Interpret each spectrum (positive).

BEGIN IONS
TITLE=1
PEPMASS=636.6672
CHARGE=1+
636.670 1 C42H86NO2+ (precursor)
618.657 51 C42H84NO+ (H2O lost)
368.390 27 C24H50NO+
286.311 19 C18H40NO+
268.301 100 C18H38N+
111.117 2
97.101 3
END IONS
Tentatively N-[(2S,3R)-3-hydroxyoctadecan-2-yl]tetracosanamide, CCCCCCCCCCCCCCCCCCCCCCCC(=O)NC(C)C(O)CCCCCCCCCCCCCCC or a related isomer (C42H85NO2, [M+H]+). Retention time: 1566 s.
Candidates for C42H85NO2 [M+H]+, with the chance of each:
N-[(2S,3R)-3-hydroxyoctadecan-2-yl]tetracosanamide, CCCCCCCCCCCCCCCCCCCCCCCC(=O)NC(C)C(O)CCCCCCCCCCCCCCC: 53%
N-(1-hydroxyoctadecan-2-yl)tetracosanamide, CCCCCCCCCCCCCCCCCCCCCCCC(=O)NC(CO)CCCCCCCCCCCCCCCC: 5%
other: 42%

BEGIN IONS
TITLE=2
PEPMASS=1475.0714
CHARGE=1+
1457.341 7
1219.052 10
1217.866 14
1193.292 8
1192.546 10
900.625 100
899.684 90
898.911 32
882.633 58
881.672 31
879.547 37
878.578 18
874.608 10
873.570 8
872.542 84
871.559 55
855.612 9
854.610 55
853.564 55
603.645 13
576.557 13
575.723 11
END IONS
Tentative composition C81H154NO17P2+. This scan alone may not settle the call. Some main peaks are unassigned, so the spectrum may be mixed. Retention time: 1564 s.

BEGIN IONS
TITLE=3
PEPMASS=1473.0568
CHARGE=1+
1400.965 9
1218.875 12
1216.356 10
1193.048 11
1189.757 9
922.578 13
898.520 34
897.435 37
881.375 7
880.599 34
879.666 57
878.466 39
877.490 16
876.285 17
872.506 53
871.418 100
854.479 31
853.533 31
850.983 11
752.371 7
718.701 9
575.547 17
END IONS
Tentative composition C81H152NO17P2+. Some main peaks are unassigned, so the spectrum may be mixed. Retention time: 1534 s.

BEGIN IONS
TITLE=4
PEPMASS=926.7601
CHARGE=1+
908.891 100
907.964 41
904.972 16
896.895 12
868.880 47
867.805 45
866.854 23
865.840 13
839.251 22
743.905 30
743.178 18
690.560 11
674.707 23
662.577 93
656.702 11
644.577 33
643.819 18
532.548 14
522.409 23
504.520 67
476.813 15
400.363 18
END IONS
Tentative composition C54H105NO8P+. Another ion of the same compound would help confirm this. Retention time: 1549 s.

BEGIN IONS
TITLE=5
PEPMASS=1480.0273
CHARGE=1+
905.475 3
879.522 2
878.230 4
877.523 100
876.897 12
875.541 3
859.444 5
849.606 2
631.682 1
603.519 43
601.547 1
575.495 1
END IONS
Tentative composition C81H150NaO17P2+. This scan alone may not settle the call. Some main peaks are unassigned, so the spectrum may be mixed. Retention time: 1557 s.

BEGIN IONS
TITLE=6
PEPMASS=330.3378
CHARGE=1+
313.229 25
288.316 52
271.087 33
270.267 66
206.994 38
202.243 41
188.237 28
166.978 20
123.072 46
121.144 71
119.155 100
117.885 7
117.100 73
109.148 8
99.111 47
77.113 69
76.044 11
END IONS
Tentative composition C20H44NO2+. Some main peaks are unassigned, so the spectrum may be mixed. Retention time: 1537 s.

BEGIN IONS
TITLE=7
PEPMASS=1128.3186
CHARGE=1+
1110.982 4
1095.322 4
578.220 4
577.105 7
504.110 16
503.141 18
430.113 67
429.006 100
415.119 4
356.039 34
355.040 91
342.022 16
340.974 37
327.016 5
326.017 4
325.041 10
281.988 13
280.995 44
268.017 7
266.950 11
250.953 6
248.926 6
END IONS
Likely siloxane background ion. This scan alone may not settle the call. Retention time: 1538 s.

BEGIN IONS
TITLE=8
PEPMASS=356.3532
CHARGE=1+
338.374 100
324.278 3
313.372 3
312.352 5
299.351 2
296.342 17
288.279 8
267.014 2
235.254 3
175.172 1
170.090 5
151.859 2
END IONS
Ion formula C22H46NO2+; adduct and structure open. This scan alone may not settle the call. Some main peaks are unassigned, so the spectrum may be mixed. Retention time: 1561 s.

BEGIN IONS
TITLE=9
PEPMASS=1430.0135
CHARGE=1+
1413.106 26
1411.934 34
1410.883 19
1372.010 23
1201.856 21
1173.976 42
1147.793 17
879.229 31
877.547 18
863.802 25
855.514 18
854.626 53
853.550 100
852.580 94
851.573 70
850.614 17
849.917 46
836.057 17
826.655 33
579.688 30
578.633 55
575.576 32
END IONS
Tentative composition C79H147O17P2+. Another ion of the same compound would help confirm this. Some main peaks are unassigned, so the spectrum may be mixed. Retention time: 1548 s.

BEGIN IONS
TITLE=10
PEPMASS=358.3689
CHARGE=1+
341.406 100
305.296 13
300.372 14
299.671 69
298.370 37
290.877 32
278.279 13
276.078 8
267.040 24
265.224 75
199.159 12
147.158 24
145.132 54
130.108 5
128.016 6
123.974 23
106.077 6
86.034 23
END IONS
Tentative composition C22H48NO2+. Retention time: 1564 s.

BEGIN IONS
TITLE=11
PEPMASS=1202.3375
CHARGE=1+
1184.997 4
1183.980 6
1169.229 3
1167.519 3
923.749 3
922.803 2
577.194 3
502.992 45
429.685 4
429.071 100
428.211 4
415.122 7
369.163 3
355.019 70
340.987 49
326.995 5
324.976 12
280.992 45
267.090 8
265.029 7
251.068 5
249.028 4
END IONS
Likely siloxane background ion. This scan alone may not settle the call. Retention time: 1562 s.

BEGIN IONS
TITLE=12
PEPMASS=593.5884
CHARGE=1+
593.589 100 C39H77O3+ (precursor)
353.343 12 C23H45O2+
313.310 5 C20H41O2+
310.312 7
297.281 5
295.301 8 C20H39O+
267.268 5 C18H35O+
239.238 10 C16H31O+
169.195 4 C12H25+
155.180 6 C11H23+
151.148 4 C11H19+
141.164 4 C10H21+
137.133 8 C10H17+
127.148 8 C9H19+
125.133 4 C9H17+
123.117 16 C9H15+
113.133 14 C8H17+
111.117 13 C8H15+
109.102 22 C8H13+
99.117 23 C7H15+
97.102 26 C7H13+
95.086 30 C7H11+
END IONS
Tentative composition C39H77O3+. Another ion of the same compound would help confirm this. Retention time: 1560 s.

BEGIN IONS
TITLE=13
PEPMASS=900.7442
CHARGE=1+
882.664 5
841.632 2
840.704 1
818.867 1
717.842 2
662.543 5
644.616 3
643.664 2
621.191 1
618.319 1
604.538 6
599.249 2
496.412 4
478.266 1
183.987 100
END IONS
Tentative composition C52H103NO8P+. This scan alone may not settle the call. Retention time: 1550 s.

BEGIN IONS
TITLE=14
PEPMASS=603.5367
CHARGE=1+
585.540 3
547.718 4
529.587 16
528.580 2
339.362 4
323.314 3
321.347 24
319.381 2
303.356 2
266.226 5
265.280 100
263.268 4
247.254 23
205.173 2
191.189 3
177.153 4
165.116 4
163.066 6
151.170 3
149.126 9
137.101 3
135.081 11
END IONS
Tentative composition C39H71O4+. This scan alone may not settle the call. Some main peaks are unassigned, so the spectrum may be mixed. Retention time: 1539 s.

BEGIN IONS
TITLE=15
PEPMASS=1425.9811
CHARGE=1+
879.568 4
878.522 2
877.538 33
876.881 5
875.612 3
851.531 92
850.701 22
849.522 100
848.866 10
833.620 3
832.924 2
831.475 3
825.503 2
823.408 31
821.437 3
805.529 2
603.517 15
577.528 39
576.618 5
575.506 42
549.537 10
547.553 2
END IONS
Tentative composition C77H144NaO17P2+. This scan alone may not settle the call. Some main peaks are unassigned, so the spectrum may be mixed. Retention time: 1533 s.

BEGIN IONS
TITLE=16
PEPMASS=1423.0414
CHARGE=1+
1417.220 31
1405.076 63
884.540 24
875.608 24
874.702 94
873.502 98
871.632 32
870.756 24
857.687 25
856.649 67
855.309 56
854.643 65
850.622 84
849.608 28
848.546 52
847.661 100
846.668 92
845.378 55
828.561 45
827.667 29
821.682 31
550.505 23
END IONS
Tentative composition C77H150NO17P2+. Some main peaks are unassigned, so the spectrum may be mixed. Retention time: 1555 s.

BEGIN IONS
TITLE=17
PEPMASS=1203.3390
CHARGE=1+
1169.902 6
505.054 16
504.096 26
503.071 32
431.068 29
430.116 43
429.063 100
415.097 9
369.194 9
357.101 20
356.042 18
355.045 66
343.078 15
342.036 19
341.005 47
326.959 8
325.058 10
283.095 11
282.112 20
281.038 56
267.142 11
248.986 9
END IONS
Likely siloxane background ion. This scan alone may not settle the call. Retention time: 1559 s.

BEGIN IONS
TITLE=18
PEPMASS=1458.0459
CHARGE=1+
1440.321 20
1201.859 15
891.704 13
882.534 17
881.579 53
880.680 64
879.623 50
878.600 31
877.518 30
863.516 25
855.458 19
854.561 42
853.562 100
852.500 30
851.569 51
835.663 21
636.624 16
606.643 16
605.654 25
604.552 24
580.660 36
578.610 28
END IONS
Tentative composition C81H151O17P2+. Another ion of the same compound would help confirm this. Some main peaks are unassigned, so the spectrum may be mixed. Retention time: 1556 s.

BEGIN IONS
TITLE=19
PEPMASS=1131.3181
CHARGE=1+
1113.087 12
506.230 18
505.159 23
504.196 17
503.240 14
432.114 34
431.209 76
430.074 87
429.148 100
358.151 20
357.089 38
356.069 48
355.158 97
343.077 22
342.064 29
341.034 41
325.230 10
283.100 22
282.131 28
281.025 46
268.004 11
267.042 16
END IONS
Likely siloxane background ion. This scan alone may not settle the call. Retention time: 1541 s.

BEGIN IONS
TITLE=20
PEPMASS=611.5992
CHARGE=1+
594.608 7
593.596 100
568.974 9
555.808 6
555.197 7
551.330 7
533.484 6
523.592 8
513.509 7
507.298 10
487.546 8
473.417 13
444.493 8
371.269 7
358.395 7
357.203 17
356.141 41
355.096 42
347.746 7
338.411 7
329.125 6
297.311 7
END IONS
Tentative composition C39H79O4+. This scan alone may not settle the call. Retention time: 1563 s.

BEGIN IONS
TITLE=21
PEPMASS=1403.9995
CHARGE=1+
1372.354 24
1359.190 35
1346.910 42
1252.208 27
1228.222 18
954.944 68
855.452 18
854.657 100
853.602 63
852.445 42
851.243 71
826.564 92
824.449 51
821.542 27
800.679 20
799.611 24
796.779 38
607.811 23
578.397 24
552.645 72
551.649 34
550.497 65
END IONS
Tentative composition C77H145O17P2+. Another ion of the same compound would help confirm this. Some main peaks are unassigned, so the spectrum may be mixed. Retention time: 1533 s.

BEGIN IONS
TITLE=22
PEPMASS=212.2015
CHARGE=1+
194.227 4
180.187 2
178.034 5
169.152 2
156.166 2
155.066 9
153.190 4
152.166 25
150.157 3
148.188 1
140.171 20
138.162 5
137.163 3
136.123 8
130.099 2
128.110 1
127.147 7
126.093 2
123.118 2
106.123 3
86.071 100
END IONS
Ion formula C13H26NO+; adduct and structure open. This scan alone may not settle the call. Some main peaks are unassigned, so the spectrum may be mixed. Retention time: 1550 s.

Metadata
Organism or sample type: Homo sapiens
Instrument: LTQ Orbitrap Velos
Time: 48 h
Treatment: viral protein NSP5 C145A mutant plasmid
Material: cells
Strain: HEK293T
Project: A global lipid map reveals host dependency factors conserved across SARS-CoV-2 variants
